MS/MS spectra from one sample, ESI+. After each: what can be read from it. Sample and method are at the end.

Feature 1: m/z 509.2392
55.054	100	C4H7+
145.101	82	C11H13+
173.096	67	C12H13O+
83.049	64	C5H7O+
43.017	18	C2H3O+
215.107	16	C14H15O2+
171.080	15	C12H11O+
155.085	12	C12H11+
43.054	10	C3H7+
158.072	10
187.111	10	C13H15O+
117.069	8	C9H9+
71.049	8	C4H7O+
163.111	8	C11H15O+
105.069	8	C8H9+
125.059	8	C7H9O2+
191.106	8	C12H15O2+
169.100	7	C13H13+
147.080	7	C10H11O+
161.096	7	C11H13O+
197.096	7	C14H13O+
143.085	6	C11H11+
Annotation: [M+H]+ of C26H36O10; best candidate, uncertain: Nortrilobolide, CC=C(C)C(=O)OC1CC2C(=C1C)C1OC(=O)C(C)(O)C1(O)C(OC(=O)CCC)CC2(C)OC(C)=O. RT 2.6 min.
Candidates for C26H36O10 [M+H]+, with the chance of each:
- Nortrilobolide, CC=C(C)C(=O)OC1CC2C(=C1C)C1OC(=O)C(C)(O)C1(O)C(OC(=O)CCC)CC2(C)OC(C)=O 0.61
- other 0.39

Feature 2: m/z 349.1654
155.086	100
43.018	53	C2H3O+
129.070	46	C10H9+
145.101	39	C11H13+
158.073	24	C11H10O+•
143.085	20	C11H11+
105.070	20	C8H9+
128.062	19	C10H8+•
130.078	17	C10H10+•
173.097	17
153.070	16	C12H9+ (C7H16O6 lost)
157.065	16	C11H9O+ (C8H16O5 lost)
171.080	16	C12H11O+ (C7H14O5 lost)
131.085	11	C10H11+
172.088	11	C12H12O+•
127.054	11	C10H7+
144.093	10	C11H12+•
91.054	10	C7H7+
201.091	10	C13H13O2+ (C6H12O4 lost)
117.070	10	C9H9+
43.054	9	C3H7+
154.077	7
Annotation: Ion formula probably C19H25O6+. This scan alone may not settle the call. RT 2.6 min.

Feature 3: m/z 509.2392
83.049	100	C5H7O+
173.096	64	C12H13O+
261.113	41
145.101	41	C11H13+
215.107	35	C14H15O2+
55.054	29	C4H7+
279.123	24	C15H19O5+
243.101	23	C15H15O3+
191.107	18	C12H15O2+
171.080	16	C12H11O+
233.117	14	C14H17O3+
125.060	10	C7H9O2+
187.112	9	C13H15O+
71.049	9	C4H7O+
217.085	6	C13H13O3+
217.121	6	C14H17O2+
199.112	5	C14H15O+
249.113	5
197.098	5
43.017	4	C2H3O+
189.091	4	C12H13O2+
225.090	4	C15H13O2+
Annotation: [M+H]+ of C26H36O10; best candidate, uncertain: Nortrilobolide, CC=C(C)C(=O)OC1CC2C(=C1C)C1OC(=O)C(C)(O)C1(O)C(OC(=O)CCC)CC2(C)OC(C)=O. RT 2.6 min.
Candidates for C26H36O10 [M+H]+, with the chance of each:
- Nortrilobolide, CC=C(C)C(=O)OC1CC2C(=C1C)C1OC(=O)C(C)(O)C1(O)C(OC(=O)CCC)CC2(C)OC(C)=O 0.55
- other 0.45

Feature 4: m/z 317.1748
317.175	100	C19H25O4+ (precursor)
257.154	30	C17H21O2+ (C2H4O2 lost)
187.075	24	C12H11O2+ (C7H14O2 lost)
285.149	6
171.117	4
243.136	3	C16H19O2+ (C3H6O2 lost)
271.168	3	C18H23O2+ (CH2O2 lost)
109.102	2
215.106	2	C14H15O2+ (C5H10O2 lost)
261.113	2
229.156	2	C16H21O+ (C3H4O3 lost)
175.074	2	C11H11O2+ (C8H14O2 lost)
243.099	2	C15H15O3+ (C4H10O lost)
155.086	2
229.121	2	C15H17O2+ (C4H8O2 lost)
98.974	2
95.085	1	C7H11+
239.143	1	C17H19O+ (C2H6O3 lost)
247.098	1
197.133	1
267.139	1
219.100	1
Annotation: Ion C19H25O4+, likely [M+H]+ of C19H24O4; structure open. RT 2.7 min.
Candidates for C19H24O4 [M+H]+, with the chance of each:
- COC(=O)C1(C)CCCC2(C)c3cc(OC)ccc3C(=O)CC12 0.20
- COC(=O)C1(C)CCCC2(C)c3ccc(OC)cc3C(=O)CC12 0.12
- COC(=O)C1(C)CCCC2(C)c3ccc(O)c(C)c3C(=O)CC12 0.10
- COC(=O)C1(C)CCCC2(C)c3cc(O)c(OC)cc3C=CC12 0.07
- COC(=O)C1(C)CCCC2(C)c3cc(OC)c(O)cc3C=CC12 0.07
- other 0.44

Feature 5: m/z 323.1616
91.055	100	C7H7+
67.053	76	C5H7+
171.115	48
267.099	40	C15H16NaO3+ (C4H8 lost)
91.098	4
Annotation: Ion formula probably C19H24NaO3+. This scan alone may not settle the call. RT 2.7 min.
Candidates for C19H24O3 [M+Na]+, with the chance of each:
- Testolactone, CC12CCC3C(CCC4=CC(=O)C=CC43C)C1CCC(=O)O2 0.31
- adrenosterone, CC12CC(=O)C3C(CCC4=CC(=O)CCC43C)C1CCC2=O 0.11
- Prallethrin, C#CCC1=C(C)C(OC(=O)C2C(C=C(C)C)C2(C)C)CC1=O 0.05
- other 0.53

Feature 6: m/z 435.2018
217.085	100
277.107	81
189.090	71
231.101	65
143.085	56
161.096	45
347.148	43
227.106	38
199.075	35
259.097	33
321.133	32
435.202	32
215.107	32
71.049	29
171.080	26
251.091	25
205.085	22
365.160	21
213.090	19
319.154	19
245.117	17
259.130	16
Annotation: Likely calcium adduct ion: CaC17H35N2O8+. RT 2.9 min.

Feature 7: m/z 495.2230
277.107	100	C15H17O5+
231.101	74	C14H15O3+
217.086	70	C13H13O3+
161.096	54	C11H13O+
189.091	52	C12H13O2+
143.086	45	C11H11+
347.149	41	C19H23O6+ (C6H12O4 lost)
259.097	39	C15H15O4+
435.202	37	C23H31O8+ (C2H4O2 lost)
199.076	34	C13H11O2+
321.134	30	C17H21O6+ (C8H14O4 lost)
205.086	27	C12H13O3+
319.154	25	C18H23O5+ (C7H12O5 lost)
365.160	24	C19H25O7+ (C6H10O3 lost)
251.091	18	C13H15O5+
231.136	18	C15H19O2+
215.106	17	C14H15O2+
71.049	16	C4H7O+
160.088	13	C11H12O+•
259.131	13	C16H19O3+
249.112	12	C14H17O4+
233.081	10	C13H13O4+
Annotation: Ion C25H35O10+, likely [M+H]+ of C25H34O10; structure open. This ion alone may not settle the call. RT 3.0 min.

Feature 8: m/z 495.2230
43.018	100	C2H3O+
189.091	87	C12H13O2+
161.096	74	C11H13O+
43.054	73	C3H7+
143.085	69	C11H11+
160.088	57	C11H12O+•
205.086	50	C12H13O3+
147.080	41	C10H11O+
171.080	41	C12H11O+
71.049	38	C4H7O+
231.101	38	C14H15O3+
251.091	24	C13H15O5+
128.062	24	C10H8+•
172.088	19	C12H12O+•
203.106	19	C13H15O2+
213.091	19	C14H13O2+
145.064	18	C10H9O+
185.095	18	C13H13O+
199.075	15	C13H11O2+
187.076	15	C12H11O2+
129.069	14	C10H9+
157.064	13	C11H9O+
Annotation: [M+H]+ of C25H34O10; best candidate, uncertain: CC=C(C)C(=O)OC(c1cc(OC)c2c(c1)OCO2)C(C)OC(=O)C(C)(O)C(C)OC(=O)CCC. This ion alone may not settle the call. RT 3.0 min.

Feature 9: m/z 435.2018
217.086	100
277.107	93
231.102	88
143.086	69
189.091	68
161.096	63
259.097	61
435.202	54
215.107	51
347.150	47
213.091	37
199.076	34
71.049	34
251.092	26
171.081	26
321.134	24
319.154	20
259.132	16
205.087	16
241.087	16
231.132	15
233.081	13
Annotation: Likely calcium adduct ion: CaC17H35N2O8+. RT 3.0 min.

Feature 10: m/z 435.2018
43.017	100	C2H3O+
43.054	90	C3H7+
171.080	83	C12H11O+
143.085	75	C11H11+
189.090	73	C12H13O2+
160.088	71	C11H12O+•
161.096	62	C11H13O+
147.080	47	C10H11O+
71.049	40	C4H7O+
128.062	36	C10H8+•
145.065	31
205.085	30	C12H13O3+
157.064	27	C11H9O+
133.101	25	C10H13+
142.079	23
141.068	23	C11H9+
159.080	21	C11H11O+
125.059	20	C7H9O2+
251.090	17	C13H15O5+ (C10H16O3 lost)
195.082	17
203.108	16
175.077	16
Annotation: Ion formula probably C23H31O8+. RT 3.0 min.

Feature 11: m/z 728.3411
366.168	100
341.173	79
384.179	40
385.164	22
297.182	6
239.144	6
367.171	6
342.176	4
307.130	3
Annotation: Formula candidates: C35H55NO13P+ 0.11. RT 3.0 min.

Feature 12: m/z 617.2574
617.257	100	C30H42NaO12+ (precursor)
457.183	41
557.236	32
281.114	24
517.204	19
369.132	17	C21H21O6+
387.142	16
469.182	12	C24H30NaO8+ (C6H12O4 lost)
231.101	12	C14H15O3+
189.090	9	C12H13O2+
341.135	8
83.049	8	C5H7O+ (*C(=O)C(C)=CC)
325.140	8
237.088	6	C14H14NaO2+
558.239	6
259.096	5	C15H15O4+
277.107	5	C15H17O5+
213.091	4	C14H13O2+
215.106	4	C14H15O2+
413.192	4
253.082	3	C14H14NaO3+
281.077	3	C15H14NaO4+
Annotation: [M+Na]+ of C30H42O12, probably CC=C(C)C(=O)OC1C(C)=C2C(C1OC(=O)CCC)C(C)(OC(C)=O)CC(OC(=O)CCC)C1(O)C2OC(=O)C1(C)O. RT 3.0 min.
Candidates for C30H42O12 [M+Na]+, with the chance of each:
- CC=C(C)C(=O)OC1C(C)=C2C(C1OC(=O)CCC)C(C)(OC(C)=O)CC(OC(=O)CCC)C1(O)C2OC(=O)C1(C)O 0.71
- other 0.29

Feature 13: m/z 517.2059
83.049	100	C5H7O+
55.054	76	C4H7+
71.049	31	C4H7O+
181.084	17	C10H13O3+
43.054	9	C3H7+
137.057	8	C6H10NaO2+
177.055	8	C10H9O3+
84.052	8
149.061	5
179.069	4
133.063	4
41.039	3
57.033	3
159.115	3
109.064	3
56.057	3
83.093	3
121.062	3
187.096	2
220.036	2
Annotation: [M+Na]+ of C25H34O10; best candidate, uncertain: CC=C(C)C(=O)OC(c1cc(OC)c2c(c1)OCO2)C(C)OC(=O)C(C)(O)C(C)OC(=O)CCC. RT 3.0 min.
Candidates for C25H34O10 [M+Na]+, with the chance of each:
- CC=C(C)C(=O)OC(c1cc(OC)c2c(c1)OCO2)C(C)OC(=O)C(C)(O)C(C)OC(=O)CCC 0.56
- other 0.44

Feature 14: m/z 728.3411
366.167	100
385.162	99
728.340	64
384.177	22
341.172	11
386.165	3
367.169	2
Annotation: Formula candidates: C35H55NO13P+ 0.12. RT 3.0 min.

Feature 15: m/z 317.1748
317.174	100	C19H25O4+ (precursor)
249.112	54	C14H17O4+ (C5H8 lost)
109.100	28	C8H13+
257.153	26	C17H21O2+ (C2H4O2 lost)
189.053	19	C11H9O3+ (C8H16O lost)
239.144	18
211.148	17	C16H19+ (C3H6O4 lost)
193.048	16	C10H9O4+ (C9H16 lost)
165.054	16	C9H9O3+ (C10H16O lost)
69.069	13	C5H9+
289.180	13	C18H25O3+ (CO lost)
285.148	11	C18H21O3+ (CH4O lost)
187.075	11	C12H11O2+ (C7H14O2 lost)
161.059	11	C10H9O2+ (C9H16O2 lost)
189.088	10
143.085	9	C11H11+ (C8H14O4 lost)
201.092	8
151.109	8
229.085	8	C14H13O3+ (C5H12O lost)
217.084	7	C13H13O3+ (C6H12O lost)
202.094	6
215.070	6	C13H11O3+ (C6H14O lost)
Annotation: Ion C19H25O4+, likely [M+H]+ of C19H24O4; structure open. RT 3.0 min.
Candidates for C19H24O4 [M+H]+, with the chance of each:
- COC(=O)Cc1cc(O)cc2c1OC(C)(CCC=C(C)C)C=C2 0.06
- CCCC1=CC(=O)C2=C(OC(C)(CCC=C(C)C)C=C2O)C1=O 0.05
- other 0.89

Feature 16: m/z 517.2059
181.083	100	C8H14NaO3+
83.049	50	C5H7O+
417.152	33
291.123	10	C16H19O5+
517.203	8	C25H34NaO10+ (precursor)
159.101	6	C8H15O3+
55.054	5	C4H7+
227.089	4
71.049	3
209.080	3
187.096	2
215.067	2
Annotation: Ion C25H34NaO10+, likely [M+Na]+ of C25H34O10; structure open. RT 3.0 min.
Candidates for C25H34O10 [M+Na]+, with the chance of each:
- CC=C(C)C(=O)OC(c1cc(OC)c2c(c1)OCO2)C(C)OC(=O)C(C)(O)C(C)OC(=O)CCC 0.48
- CC=C(C)C(=O)OC(c1cc(OC)c2c(c1)OCO2)C(C)OC(=O)C(O)C(C)OC(=O)CC(C)C 0.09
- COc1cc(C(OC(=O)C=C(C)C)C(C)OC(=O)C(O)C(C)OC(=O)CC(C)C)cc2c1OCO2 0.03
- other 0.40

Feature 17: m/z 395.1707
159.101	100	C8H15O3+
71.049	34	C4H7O+
187.096	26	C9H15O4+
209.080	17	C11H13O4+ (C9H14O4 lost)
377.159	16	C20H25O7+ (H2O lost)
43.054	8	C3H7+
261.111	6	C15H17O4+ (C5H10O4 lost)
247.096	4
289.107	4
191.070	3
279.123	3
Annotation: Ion formula probably C20H27O8+. Possibly formed in the source. RT 3.1 min.

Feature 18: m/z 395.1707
71.049	100	C4H7O+
43.054	30	C3H7+
159.102	23	C8H15O3+
209.081	11	C11H13O4+ (C9H14O4 lost)
187.096	9	C9H15O4+
191.070	8	C11H11O3+
99.044	3
247.096	3
207.065	3
177.055	3
219.102	3
133.065	2
137.059	2
Annotation: Ion formula probably C20H27O8+. Possibly formed in the source. RT 3.1 min.

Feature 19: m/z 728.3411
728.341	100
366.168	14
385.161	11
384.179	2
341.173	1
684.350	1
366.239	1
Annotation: Formula candidates: C35H55NO13P+ 0.12. RT 3.1 min.

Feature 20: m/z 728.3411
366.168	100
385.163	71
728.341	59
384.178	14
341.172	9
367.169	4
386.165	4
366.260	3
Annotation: Formula candidates: C42H50NO10+ 0.10. RT 3.1 min.

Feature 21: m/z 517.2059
181.083	100	C8H14NaO3+
83.049	46	C5H7O+
417.152	33
291.123	11	C16H19O5+
517.205	8	C25H34NaO10+ (precursor)
159.102	5	C8H15O3+
227.089	4
55.054	4
71.049	3
209.079	2
215.068	2
Annotation: Ion C25H34NaO10+, likely [M+Na]+ of C25H34O10; structure open. RT 3.1 min.
Candidates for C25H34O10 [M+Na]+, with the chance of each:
- CC=C(C)C(=O)OC(c1cc(OC)c2c(c1)OCO2)C(C)OC(=O)C(C)(O)C(C)OC(=O)CCC 0.48
- CC=C(C)C(=O)OC(c1cc(OC)c2c(c1)OCO2)C(C)OC(=O)C(O)C(C)OC(=O)CC(C)C 0.09
- COc1cc(C(OC(=O)C=C(C)C)C(C)OC(=O)C(O)C(C)OC(=O)CC(C)C)cc2c1OCO2 0.03
- other 0.40

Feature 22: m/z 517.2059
83.049	100	C5H7O+
55.054	50	C4H7+
71.049	45	C4H7O+
43.054	22	C3H7+
181.083	13	C8H14NaO3+
209.080	8	C11H13O4+
191.070	6	C11H11O3+
133.065	6	C9H9O+
159.102	4	C8H15O3+
137.059	4
83.094	3
187.095	2
71.091	2
179.070	2
Annotation: [M+Na]+ of C25H34O10; best candidate, uncertain: CC=C(C)C(=O)OC(c1cc(OC)c2c(c1)OCO2)C(C)OC(=O)C(C)(O)C(C)OC(=O)CCC. RT 3.1 min.
Candidates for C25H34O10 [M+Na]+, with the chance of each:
- CC=C(C)C(=O)OC(c1cc(OC)c2c(c1)OCO2)C(C)OC(=O)C(C)(O)C(C)OC(=O)CCC 0.57
- other 0.43

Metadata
Species: Thapsia garganica
Preparation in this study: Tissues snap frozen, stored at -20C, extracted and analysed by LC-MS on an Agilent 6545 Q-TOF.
Project: Thapsia Chemical Defense
Tags: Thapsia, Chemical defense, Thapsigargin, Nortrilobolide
